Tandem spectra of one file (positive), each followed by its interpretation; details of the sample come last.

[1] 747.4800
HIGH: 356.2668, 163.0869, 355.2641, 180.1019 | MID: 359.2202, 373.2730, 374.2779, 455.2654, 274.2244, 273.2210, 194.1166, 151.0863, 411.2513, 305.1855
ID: Best ion formula, uncertain: C44H68NaO8+. This ion alone may not settle the call. tR 4.3 min.

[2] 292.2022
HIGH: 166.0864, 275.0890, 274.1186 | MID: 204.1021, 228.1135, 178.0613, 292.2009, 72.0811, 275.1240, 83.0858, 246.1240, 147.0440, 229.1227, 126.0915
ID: Ion C16H26N3O2+, likely [M+H]+ of C16H25N3O2; structure open. This scan alone may not settle the call. tR 2.5 min.
Ranked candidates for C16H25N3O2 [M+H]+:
  NCCCCNCCCNC(=O)C=Cc1ccc(O)cc1 (in silico) (16%)
  p-Coumaroyl spermidine, NCCCNCCCCNC(=O)C=Cc1ccc(O)cc1 (11%)
  other (73%)

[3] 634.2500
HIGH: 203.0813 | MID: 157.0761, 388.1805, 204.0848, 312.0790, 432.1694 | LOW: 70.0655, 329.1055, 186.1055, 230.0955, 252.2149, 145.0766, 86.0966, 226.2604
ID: Fragments with one fitting formula: 157.0761 C10H9N2+, 70.0655 C4H8N+. tR 1.8 min.

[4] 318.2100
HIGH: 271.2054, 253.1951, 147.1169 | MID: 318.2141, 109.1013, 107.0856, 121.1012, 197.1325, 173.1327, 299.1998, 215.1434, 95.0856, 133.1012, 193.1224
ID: Fragments with one fitting formula: 109.1013 C8H13+, 107.0856 C8H11+, 95.0856 C7H11+. tR 3.5 min.

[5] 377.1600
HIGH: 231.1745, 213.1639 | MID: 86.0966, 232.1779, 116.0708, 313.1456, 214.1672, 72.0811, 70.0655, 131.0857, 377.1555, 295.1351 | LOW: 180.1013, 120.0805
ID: Mass differences fit CH2O2 + H2O to 313.1456. Fragments with one fitting formula: 116.0708 C5H10NO2+, 86.0966 C5H12N+, 72.0811 C4H10N+. Often a marker: 86.0966 (leucine or isoleucine immonium); isomers are possible. tR 2.4 min.

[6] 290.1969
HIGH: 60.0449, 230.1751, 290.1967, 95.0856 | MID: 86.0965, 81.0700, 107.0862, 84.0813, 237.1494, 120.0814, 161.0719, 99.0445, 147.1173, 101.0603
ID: Mass differences fit C2H4O2 to 230.1751. Best ion formula, uncertain: C14H28NO5+. tR 2.3 min.

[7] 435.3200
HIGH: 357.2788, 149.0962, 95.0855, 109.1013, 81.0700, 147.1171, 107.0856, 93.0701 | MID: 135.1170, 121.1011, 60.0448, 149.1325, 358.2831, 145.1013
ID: Best ion formula, uncertain: C25H43N2O4+. tR 4.7 min.

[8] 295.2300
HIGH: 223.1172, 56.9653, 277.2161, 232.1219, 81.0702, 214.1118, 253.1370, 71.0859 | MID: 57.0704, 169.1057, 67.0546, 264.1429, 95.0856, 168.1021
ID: Fragments with one fitting formula: 81.0702 C6H9+, 71.0859 C5H11+, 57.0704 C4H9+. tR 4.2 min.

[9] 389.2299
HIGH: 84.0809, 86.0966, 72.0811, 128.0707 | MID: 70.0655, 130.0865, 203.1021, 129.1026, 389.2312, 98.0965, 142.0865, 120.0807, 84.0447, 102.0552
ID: Ion C18H33N2O7+, likely [M+H]+ of C18H32N2O7; structure open. tR 1.7 min.

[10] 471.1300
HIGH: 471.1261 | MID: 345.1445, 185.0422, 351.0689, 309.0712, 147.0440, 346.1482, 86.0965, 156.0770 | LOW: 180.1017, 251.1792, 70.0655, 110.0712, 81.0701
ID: Fragments with one fitting formula: 86.0965 C5H12N+, 81.0701 C6H9+, 70.0655 C4H8N+. Often a marker: 86.0965 (leucine or isoleucine immonium); isomers are possible. tR 2.8 min.

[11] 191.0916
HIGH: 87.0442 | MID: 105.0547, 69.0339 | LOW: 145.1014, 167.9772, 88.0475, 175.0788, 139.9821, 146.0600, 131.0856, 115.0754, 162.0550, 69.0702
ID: Ion C8H15O5+, likely [M+H]+ of C8H14O5; structure open. This scan alone may not settle the call. tR 1.7 min.

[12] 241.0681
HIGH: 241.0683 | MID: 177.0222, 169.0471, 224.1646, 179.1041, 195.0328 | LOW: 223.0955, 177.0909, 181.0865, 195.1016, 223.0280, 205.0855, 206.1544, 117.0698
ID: Fragments with one fitting formula: 117.0698 C9H9+. tR 2.2 min.

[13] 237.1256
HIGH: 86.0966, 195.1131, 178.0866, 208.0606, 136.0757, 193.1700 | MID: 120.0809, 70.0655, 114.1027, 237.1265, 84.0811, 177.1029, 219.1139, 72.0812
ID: Fragments with one fitting formula: 86.0966 C5H12N+, 84.0811 C5H10N+, 70.0655 C4H8N+. Often a marker: 86.0966 (leucine or isoleucine immonium), 84.0811 (lysine or pipecolate immonium), 70.0655 (proline immonium); isomers are possible. tR 1.7 min.

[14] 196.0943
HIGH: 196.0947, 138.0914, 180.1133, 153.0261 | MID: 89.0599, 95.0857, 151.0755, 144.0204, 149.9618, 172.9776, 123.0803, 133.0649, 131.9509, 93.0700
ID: Composition C8H15NNaO3+; not identified further. This ion alone may not settle the call. tR 1.6 min.

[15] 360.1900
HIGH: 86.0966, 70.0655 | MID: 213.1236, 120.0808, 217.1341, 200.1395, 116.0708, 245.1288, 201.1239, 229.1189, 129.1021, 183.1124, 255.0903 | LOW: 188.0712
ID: [M+H]+ of C19H25N3O4; probably Phe-Pro-Pro, NC(Cc1ccccc1)C(=O)N1CCCC1C(=O)N1CCCC1C(=O)O or a near isomer. Class: Polypeptides. tR 2.2 min.
Ranked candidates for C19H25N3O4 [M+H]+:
  Phe-Pro-Pro, NC(Cc1ccccc1)C(=O)N1CCCC1C(=O)N1CCCC1C(=O)O (74%)
  other (26%)

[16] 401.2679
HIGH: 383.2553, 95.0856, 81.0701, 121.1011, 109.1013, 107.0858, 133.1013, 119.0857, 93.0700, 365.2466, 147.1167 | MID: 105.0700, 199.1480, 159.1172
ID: Mass differences fit 2 H2O to 365.2466. Fragments with one fitting formula: 121.1011 C9H13+, 95.0856 C7H11+, 81.0701 C6H9+. tR 4.2 min.

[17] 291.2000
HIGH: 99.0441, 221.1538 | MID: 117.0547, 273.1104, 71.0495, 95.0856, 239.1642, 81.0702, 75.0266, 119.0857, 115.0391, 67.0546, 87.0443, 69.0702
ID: Fragments with one fitting formula: 117.0547 C5H9O3+, 81.0702 C6H9+, 71.0495 C4H7O+. tR 2.9 min.

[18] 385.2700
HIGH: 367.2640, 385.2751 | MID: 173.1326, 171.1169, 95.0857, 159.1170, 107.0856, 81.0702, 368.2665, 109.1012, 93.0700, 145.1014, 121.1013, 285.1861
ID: Fragments with one fitting formula: 173.1326 C13H17+, 171.1169 C13H15+, 95.0857 C7H11+. tR 4.4 min.

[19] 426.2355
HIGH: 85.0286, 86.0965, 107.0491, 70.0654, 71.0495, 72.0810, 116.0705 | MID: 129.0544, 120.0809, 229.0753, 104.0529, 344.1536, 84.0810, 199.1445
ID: Fragments with one fitting formula: 86.0965 C5H12N+, 85.0286 C4H5O2+, 70.0654 C4H8N+. Often a marker: 86.0965 (leucine or isoleucine immonium), 70.0654 (proline immonium); isomers are possible. tR 2.4 min.

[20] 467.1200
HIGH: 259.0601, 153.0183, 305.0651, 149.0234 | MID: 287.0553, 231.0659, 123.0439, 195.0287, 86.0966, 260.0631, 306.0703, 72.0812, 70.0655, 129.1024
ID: Mass differences fit C6H12O6 to 287.0553. Fragments with one fitting formula: 86.0966 C5H12N+, 72.0812 C4H10N+, 70.0655 C4H8N+. Often a marker: 86.0966 (leucine or isoleucine immonium), 70.0655 (proline immonium); isomers are possible. tR 1.7 min.

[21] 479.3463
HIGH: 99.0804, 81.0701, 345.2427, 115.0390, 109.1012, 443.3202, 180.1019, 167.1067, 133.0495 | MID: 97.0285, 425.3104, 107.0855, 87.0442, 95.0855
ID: Fragments with one fitting formula: 115.0390 C5H7O3+, 109.1012 C8H13+, 81.0701 C6H9+. Formula candidates: C27H47N2O5+ (82% of fragment height). tR 3.0 min.

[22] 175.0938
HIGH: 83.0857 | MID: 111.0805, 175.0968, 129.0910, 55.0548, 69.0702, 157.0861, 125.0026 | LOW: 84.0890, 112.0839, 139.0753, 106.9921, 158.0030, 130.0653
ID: Best ion formula, uncertain: C6H16NaO4+. This ion alone may not settle the call. tR 2.3 min.

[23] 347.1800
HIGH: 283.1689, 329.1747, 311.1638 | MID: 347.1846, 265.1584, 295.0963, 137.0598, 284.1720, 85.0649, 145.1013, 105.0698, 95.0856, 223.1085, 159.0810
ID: Fragments with one fitting formula: 145.1013 C11H13+, 105.0698 C8H9+, 95.0856 C7H11+. tR 2.9 min.

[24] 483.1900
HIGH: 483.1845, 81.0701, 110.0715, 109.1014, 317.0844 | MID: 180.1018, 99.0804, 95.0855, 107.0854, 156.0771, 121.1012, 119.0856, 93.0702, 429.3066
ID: Fragments with one fitting formula: 109.1014 C8H13+, 95.0855 C7H11+, 81.0701 C6H9+. tR 3.0 min.

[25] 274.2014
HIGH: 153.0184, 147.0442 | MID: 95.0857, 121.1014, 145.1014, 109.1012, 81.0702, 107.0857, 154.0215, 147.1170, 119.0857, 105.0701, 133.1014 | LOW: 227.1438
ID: Ion C14H28NO4+, likely [M+NH4]+ of C14H24O4; structure open. tR 3.5 min.

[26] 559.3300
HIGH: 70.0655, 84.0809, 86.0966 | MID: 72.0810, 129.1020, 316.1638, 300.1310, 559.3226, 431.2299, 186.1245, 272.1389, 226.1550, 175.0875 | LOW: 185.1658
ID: Fragments with one fitting formula: 86.0966 C5H12N+, 84.0809 C5H10N+, 70.0655 C4H8N+. Often a marker: 86.0966 (leucine or isoleucine immonium), 84.0809 (lysine or pipecolate immonium), 70.0655 (proline immonium); isomers are possible. tR 2.0 min.

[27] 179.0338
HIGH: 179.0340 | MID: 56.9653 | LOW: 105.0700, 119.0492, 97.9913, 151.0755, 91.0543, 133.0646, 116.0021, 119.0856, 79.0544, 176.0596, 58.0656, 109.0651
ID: Fragments with one fitting formula: 91.0543 C7H7+. Often a marker: 91.0543 (benzyl or tropylium); isomers are possible. tR 2.6 min.

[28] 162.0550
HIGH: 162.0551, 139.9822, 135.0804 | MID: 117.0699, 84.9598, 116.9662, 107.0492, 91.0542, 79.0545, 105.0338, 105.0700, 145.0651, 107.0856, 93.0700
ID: Best ion formula, uncertain: C9H8NO2+. May be an in-source fragment. Much of the strong signal is not assigned to this ion. tR 2.7 min.

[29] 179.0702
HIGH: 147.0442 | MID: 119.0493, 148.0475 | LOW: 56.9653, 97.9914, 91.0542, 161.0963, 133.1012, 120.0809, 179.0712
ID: Mass differences fit CH4O to 147.0442, C2H4O2 to 119.0493. Formula candidates: C10H11O3+ (48% of fragment height). Top candidate: [M+H]+ of C10H10O3. tR 3.3 min.

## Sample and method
Organism: Rattus norvegicus
Mass spectrometer: Q Exactive
Study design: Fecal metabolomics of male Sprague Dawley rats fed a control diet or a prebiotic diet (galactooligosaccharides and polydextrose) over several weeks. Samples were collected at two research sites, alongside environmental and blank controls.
Material: feces
Study: ONR RatStudy
